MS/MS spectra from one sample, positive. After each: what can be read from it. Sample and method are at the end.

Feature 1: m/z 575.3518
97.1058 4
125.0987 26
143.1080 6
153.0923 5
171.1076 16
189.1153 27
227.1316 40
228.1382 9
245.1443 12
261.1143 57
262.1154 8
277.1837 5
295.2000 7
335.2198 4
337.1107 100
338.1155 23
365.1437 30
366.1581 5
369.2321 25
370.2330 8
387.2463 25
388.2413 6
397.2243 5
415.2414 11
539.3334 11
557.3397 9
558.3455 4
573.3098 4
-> Neutral losses: 2 H2O to 539.3334. Tentative formulas, best first: C32H51N2O5S+, score 0.16. Retention 345 s.

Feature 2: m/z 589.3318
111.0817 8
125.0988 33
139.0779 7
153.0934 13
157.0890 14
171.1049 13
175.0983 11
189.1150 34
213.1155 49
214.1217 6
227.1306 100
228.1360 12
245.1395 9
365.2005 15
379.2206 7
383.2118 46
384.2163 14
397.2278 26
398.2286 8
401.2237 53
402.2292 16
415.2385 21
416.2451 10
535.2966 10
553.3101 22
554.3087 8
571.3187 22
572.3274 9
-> Neutral losses: H2O to 571.3187, 2 H2O to 553.3101. Retention 337 s.

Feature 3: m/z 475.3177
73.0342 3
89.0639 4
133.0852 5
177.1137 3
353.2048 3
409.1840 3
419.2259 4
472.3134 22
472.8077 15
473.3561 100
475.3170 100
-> Tentative composition C27H43N2O5+. This spectrum alone may not be enough to confirm it. Some main peaks are unassigned, so the spectrum may be mixed. Retention 430 s.

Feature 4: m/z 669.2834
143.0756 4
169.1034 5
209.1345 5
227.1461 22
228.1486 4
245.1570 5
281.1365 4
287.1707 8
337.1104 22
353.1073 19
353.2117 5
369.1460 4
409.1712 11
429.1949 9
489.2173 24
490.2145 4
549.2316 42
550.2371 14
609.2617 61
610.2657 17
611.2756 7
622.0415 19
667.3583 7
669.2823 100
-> Neutral losses: C2H4O2 to 609.2617, C6H12O6 to 489.2173. Retention 321 s.

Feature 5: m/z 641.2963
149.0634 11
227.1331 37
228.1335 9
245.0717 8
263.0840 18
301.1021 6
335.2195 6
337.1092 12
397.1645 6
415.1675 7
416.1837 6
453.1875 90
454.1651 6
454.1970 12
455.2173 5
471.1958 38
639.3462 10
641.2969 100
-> Tentative composition C30H50KO12+. Retention 350 s.
Fragment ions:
  245.0717 = C16H14K+
  335.2195 = C20H31O4+
  397.1645 = C18H30KO7+
  453.1875 = C21H34KO8+ (C9H16O4 lost)
  455.2173 = C19H35O12+ (C11H15K lost)
  471.1958 = C21H36KO9+ (C9H14O3 lost)
  641.2969 = C30H50KO12+ precursor

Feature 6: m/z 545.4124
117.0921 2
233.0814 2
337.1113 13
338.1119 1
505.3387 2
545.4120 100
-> Tentative composition C32H58NaO5+. Another ion of the same compound would help confirm this. Retention 472 s.

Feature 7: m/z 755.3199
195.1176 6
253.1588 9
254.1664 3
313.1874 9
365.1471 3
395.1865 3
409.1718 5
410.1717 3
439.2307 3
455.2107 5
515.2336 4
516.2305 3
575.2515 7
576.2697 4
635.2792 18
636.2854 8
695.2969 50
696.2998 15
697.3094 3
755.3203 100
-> Neutral losses: C2H4O2 to 695.2969, C6H12O6 to 575.2515. Tentative formulas, best first: C30H51N4O18+, score 0.12. Retention 328 s.

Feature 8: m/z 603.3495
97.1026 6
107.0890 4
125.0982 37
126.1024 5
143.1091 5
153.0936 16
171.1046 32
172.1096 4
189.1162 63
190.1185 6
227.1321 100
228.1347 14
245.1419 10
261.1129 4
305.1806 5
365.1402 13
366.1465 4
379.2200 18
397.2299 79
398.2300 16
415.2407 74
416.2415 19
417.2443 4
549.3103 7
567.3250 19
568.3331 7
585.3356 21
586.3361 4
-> Neutral losses: H2O to 585.3356, 2 H2O to 567.3250. Low-mass fragments fit 125.0982 C8H13O+, 97.1026 C7H13+. Retention 348 s.

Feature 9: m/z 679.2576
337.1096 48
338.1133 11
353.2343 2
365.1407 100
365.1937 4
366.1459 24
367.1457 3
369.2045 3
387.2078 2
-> Tentative formulas, best first: C33H43O15+, score 0.38. Retention 303 s.

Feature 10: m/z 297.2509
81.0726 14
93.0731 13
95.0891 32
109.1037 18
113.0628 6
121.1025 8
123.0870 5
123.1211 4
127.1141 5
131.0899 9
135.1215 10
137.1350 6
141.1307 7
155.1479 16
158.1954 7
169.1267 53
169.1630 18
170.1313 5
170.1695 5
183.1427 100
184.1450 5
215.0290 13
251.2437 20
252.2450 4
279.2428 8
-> Neutral losses: CH2O2 to 251.2437. Retention 422 s.

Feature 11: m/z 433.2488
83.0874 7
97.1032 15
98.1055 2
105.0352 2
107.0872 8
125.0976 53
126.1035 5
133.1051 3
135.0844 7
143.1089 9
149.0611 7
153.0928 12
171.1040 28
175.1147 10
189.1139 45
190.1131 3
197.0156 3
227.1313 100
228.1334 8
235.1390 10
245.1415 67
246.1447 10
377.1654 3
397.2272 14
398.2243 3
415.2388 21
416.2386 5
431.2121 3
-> Tentative composition C21H37O9+. A better scan would help confirm this. Retention 291 s.
Fragment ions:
  83.0874 = C6H11+
  97.1032 = C7H13+
  107.0872 = C8H11+
  125.0976 = C8H13O+
  149.0611 = C9H9O2+
  153.0928 = C9H13O2+
  189.1139 = C9H17O4+
  245.1415 = C12H21O5+ (C9H16O4 lost)
  397.2272 = C21H33O7+ (2 H2O lost)

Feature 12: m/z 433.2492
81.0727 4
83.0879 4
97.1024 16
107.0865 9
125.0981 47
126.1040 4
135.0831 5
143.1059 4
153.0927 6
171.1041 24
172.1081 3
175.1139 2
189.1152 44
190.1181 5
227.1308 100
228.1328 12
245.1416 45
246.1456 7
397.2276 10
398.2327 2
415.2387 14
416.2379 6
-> Tentative composition C21H37O9+. Retention 294 s.
Fragment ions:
  97.1024 = C7H13+
  107.0865 = C8H11+
  125.0981 = C8H13O+
  153.0927 = C9H13O2+
  227.1308 = C12H19O4+
  245.1416 = C12H21O5+ (C9H16O4 lost)
  397.2276 = C21H33O7+ (2 H2O lost)

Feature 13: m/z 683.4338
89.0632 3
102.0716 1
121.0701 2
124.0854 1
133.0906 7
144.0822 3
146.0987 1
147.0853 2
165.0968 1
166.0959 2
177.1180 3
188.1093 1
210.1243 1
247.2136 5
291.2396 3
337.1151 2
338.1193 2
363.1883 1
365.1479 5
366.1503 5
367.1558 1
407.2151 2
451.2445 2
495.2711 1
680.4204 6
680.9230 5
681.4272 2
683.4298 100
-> Tentative composition C35H64NaO11+. A better scan would help confirm this. Retention 416 s.

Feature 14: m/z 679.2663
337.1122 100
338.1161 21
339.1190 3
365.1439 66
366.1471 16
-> Tentative formulas, best first: C33H43O15+, score 0.09. Retention 392 s.

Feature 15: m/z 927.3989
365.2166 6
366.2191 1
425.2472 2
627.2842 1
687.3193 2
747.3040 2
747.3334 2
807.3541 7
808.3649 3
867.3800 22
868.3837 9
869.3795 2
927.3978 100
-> Neutral losses: C2H4O2 to 867.3800, C6H12O6 to 747.3334. Retention 351 s.

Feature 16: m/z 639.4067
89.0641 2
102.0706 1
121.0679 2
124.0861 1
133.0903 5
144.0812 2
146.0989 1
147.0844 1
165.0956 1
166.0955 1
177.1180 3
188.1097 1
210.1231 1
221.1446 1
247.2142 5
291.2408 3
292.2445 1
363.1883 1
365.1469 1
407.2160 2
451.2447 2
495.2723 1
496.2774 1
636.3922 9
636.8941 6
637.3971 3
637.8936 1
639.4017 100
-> Tentative composition C33H60NaO10+. A better scan would help confirm this. Retention 417 s.

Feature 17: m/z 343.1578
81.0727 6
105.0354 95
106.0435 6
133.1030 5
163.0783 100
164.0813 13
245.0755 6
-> Ion formula C20H23O5+; adduct and structure open. A better scan would help confirm this. Some main peaks are unassigned, so the spectrum may be mixed. Retention 302 s.

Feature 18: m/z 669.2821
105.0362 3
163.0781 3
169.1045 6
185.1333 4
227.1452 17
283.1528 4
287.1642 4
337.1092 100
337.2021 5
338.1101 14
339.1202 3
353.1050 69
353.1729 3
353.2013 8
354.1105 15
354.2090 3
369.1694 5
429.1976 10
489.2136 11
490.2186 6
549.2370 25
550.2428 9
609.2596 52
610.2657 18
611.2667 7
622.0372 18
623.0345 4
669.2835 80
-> Neutral losses: C2H4O2 to 609.2596, C6H12O6 to 489.2136. Retention 316 s.

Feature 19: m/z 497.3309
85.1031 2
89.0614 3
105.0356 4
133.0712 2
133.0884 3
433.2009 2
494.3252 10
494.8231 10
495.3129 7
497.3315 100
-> Low-mass fragments fit 89.0614 C4H9O2+, 85.1031 C6H13+. Retention 432 s.

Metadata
Sample origin: Homo sapiens
Acquired on: maXis
Preparation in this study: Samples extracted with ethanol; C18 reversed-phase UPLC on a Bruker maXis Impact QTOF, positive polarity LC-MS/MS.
Clinical group: healthy late preterm infant
Method: C18 RP-UPLC maXis Impact positive mode
Material: skin swab
Keywords: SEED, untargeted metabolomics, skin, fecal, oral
